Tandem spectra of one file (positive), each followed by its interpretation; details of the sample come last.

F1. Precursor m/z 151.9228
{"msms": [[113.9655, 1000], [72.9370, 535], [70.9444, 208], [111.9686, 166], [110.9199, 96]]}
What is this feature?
Likely inorganic or metal-containing ion. tR 14.1 min. Collision energy 15.

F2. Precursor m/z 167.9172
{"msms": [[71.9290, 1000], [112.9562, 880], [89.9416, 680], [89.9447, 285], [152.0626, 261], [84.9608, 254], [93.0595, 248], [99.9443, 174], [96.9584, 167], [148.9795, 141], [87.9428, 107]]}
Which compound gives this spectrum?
Likely inorganic or metal-containing ion. tR 14.1 min. Collision energy 15.

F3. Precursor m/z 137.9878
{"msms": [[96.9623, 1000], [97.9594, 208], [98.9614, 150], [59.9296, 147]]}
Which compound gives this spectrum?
Likely inorganic or metal-containing ion. tR 14.1 min. Collision energy 15.

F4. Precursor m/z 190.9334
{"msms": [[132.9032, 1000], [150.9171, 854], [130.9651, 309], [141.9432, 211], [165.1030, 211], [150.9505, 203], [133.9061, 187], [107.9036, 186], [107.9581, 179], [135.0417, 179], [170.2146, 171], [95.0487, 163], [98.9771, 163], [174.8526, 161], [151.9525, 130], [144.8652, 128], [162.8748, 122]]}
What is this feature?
Likely inorganic or metal-containing ion. This scan alone may not settle the call. tR 14.2 min. Collision energy 15.

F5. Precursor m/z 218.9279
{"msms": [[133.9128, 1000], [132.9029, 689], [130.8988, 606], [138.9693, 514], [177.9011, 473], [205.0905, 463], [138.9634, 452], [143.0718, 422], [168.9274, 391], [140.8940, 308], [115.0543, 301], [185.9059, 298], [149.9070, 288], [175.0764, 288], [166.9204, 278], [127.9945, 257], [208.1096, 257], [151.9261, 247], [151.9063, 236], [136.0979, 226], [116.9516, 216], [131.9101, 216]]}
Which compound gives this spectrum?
Neutral losses: HPO3 to 138.9634. tR 14.2 min. Collision energy 15.

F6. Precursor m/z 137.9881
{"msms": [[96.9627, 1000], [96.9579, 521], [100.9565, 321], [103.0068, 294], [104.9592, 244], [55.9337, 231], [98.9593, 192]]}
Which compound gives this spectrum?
Likely inorganic or metal-containing ion. This scan alone may not settle the call. tR 14.3 min. Collision energy 15.

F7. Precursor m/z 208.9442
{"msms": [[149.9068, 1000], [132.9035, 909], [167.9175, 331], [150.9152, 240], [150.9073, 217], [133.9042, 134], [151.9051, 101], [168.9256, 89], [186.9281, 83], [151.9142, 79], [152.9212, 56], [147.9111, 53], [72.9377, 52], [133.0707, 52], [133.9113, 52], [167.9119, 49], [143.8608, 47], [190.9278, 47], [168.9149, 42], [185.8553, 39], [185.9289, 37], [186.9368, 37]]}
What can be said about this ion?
Likely inorganic or metal-containing ion. tR 14.3 min. Collision energy 15.

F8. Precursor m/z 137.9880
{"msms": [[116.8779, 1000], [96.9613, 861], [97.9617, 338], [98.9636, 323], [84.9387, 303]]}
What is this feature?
Likely inorganic or metal-containing ion. This scan alone may not settle the call. tR 14.4 min. Collision energy 15.

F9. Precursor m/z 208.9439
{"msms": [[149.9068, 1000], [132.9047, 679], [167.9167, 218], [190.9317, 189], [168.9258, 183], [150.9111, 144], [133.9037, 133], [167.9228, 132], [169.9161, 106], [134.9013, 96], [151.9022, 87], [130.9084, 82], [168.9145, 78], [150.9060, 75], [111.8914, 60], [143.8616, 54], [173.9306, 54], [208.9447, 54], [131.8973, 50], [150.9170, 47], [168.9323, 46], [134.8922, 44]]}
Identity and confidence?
Likely inorganic or metal-containing ion. This scan alone may not settle the call. tR 14.4 min. Collision energy 15.

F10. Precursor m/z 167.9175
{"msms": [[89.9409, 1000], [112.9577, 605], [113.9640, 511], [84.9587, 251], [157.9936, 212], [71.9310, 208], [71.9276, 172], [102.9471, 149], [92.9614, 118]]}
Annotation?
Likely inorganic or metal-containing ion. tR 14.4 min. Collision energy 15.

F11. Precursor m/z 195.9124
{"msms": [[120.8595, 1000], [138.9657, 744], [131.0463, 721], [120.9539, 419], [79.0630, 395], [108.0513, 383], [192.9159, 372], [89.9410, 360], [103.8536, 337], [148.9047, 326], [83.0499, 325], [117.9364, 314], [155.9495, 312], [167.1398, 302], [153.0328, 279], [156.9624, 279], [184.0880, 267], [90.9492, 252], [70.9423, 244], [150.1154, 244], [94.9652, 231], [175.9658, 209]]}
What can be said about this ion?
Unknown. tR 14.5 min. Collision energy 15.

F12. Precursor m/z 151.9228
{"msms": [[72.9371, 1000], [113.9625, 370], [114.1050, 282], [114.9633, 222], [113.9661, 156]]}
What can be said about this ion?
Likely inorganic or metal-containing ion. This scan alone may not settle the call. tR 14.5 min. Collision energy 15.

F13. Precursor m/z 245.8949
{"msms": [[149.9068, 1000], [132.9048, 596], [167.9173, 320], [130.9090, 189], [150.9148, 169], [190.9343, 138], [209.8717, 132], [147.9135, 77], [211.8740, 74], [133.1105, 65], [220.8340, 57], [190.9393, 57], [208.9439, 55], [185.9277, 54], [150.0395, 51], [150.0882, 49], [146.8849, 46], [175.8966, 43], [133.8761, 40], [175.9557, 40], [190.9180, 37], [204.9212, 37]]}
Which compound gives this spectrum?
Likely inorganic or metal-containing ion. tR 14.5 min. Collision energy 15.

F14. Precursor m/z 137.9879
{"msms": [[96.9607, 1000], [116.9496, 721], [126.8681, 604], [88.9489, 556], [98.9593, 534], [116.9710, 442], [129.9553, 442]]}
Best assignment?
Likely inorganic or metal-containing ion. This scan alone may not settle the call. tR 14.5 min. Collision energy 15.

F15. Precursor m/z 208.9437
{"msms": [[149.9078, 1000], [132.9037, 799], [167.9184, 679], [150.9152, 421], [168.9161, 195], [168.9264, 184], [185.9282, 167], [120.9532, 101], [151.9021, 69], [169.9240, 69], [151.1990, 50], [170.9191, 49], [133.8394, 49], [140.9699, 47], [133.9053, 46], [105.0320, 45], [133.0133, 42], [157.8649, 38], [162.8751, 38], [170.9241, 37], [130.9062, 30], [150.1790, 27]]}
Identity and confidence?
Likely inorganic or metal-containing ion. tR 14.6 min. Collision energy 15.

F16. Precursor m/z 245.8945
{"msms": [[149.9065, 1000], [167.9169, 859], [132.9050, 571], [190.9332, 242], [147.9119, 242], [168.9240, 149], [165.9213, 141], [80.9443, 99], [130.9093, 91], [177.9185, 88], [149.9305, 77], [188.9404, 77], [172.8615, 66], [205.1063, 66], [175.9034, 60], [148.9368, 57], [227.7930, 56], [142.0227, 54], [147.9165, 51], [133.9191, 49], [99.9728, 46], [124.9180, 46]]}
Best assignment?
Likely inorganic or metal-containing ion. tR 14.6 min. Collision energy 15.

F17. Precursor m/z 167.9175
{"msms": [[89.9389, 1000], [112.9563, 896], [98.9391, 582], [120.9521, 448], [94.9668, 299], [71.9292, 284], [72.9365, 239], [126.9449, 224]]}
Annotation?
Likely inorganic or metal-containing ion. tR 14.6 min. Collision energy 15.

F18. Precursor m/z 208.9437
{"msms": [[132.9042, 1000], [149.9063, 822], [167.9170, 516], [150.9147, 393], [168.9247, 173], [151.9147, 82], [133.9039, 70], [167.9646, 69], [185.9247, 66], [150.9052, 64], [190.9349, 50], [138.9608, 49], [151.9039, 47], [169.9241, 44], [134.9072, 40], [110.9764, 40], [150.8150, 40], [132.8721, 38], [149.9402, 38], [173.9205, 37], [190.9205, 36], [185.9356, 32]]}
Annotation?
Likely inorganic or metal-containing ion. tR 14.7 min. Collision energy 15.

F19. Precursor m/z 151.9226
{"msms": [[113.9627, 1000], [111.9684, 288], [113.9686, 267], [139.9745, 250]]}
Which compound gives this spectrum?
Likely inorganic or metal-containing ion. This scan alone may not settle the call. tR 14.7 min. Collision energy 15.

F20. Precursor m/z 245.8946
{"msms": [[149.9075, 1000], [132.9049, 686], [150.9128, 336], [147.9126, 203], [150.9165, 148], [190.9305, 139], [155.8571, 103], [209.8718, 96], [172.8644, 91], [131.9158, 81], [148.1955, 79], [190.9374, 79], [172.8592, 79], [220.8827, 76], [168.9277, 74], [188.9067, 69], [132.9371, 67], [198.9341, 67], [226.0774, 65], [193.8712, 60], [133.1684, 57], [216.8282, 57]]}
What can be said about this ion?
Likely inorganic or metal-containing ion. This scan alone may not settle the call. tR 14.8 min. Collision energy 15.

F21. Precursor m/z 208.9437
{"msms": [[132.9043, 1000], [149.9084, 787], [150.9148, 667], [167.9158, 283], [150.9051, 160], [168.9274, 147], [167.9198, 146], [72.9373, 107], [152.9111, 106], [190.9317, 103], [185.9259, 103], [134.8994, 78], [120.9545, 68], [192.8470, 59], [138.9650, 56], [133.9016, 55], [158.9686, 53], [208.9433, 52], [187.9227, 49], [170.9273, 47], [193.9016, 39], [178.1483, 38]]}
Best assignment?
Likely inorganic or metal-containing ion. tR 14.8 min. Collision energy 15.

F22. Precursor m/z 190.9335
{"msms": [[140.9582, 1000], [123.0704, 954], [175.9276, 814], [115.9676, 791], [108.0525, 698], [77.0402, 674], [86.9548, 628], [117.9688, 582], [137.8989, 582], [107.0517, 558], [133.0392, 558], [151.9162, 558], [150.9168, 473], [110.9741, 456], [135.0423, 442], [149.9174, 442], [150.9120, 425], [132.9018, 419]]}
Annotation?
Likely inorganic or metal-containing ion. This scan alone may not settle the call. tR 14.9 min. Collision energy 15.

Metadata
MS platform: Waters SYNAPT G2-S
